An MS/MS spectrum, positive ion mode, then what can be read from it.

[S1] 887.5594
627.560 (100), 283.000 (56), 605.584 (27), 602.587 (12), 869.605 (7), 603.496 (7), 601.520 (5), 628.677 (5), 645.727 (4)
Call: Ion C45H85NaO13P+, likely [M+Na]+ of C45H85O13P; structure open. Class: Glycerophospholipids. A better scan would help confirm this. Confidence 0.89. RT = 63.9 min.
Peak formulas, by exact mass: m/z 605.584 C40H77O3+; m/z 603.496 C38H67O5+

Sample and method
Source: Homo sapiens
Mass spectrometer: LTQ Orbitrap Velos
Study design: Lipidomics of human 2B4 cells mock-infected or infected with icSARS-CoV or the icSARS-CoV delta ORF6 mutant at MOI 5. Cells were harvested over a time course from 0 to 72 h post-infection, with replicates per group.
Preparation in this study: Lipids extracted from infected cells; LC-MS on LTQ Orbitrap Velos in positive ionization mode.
Strain: 2B4
Material: cells
Method: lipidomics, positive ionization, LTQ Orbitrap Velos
Dose: MOI 5
Treatment: icSARS-CoV infection
Time: 24 h post-infection
Project: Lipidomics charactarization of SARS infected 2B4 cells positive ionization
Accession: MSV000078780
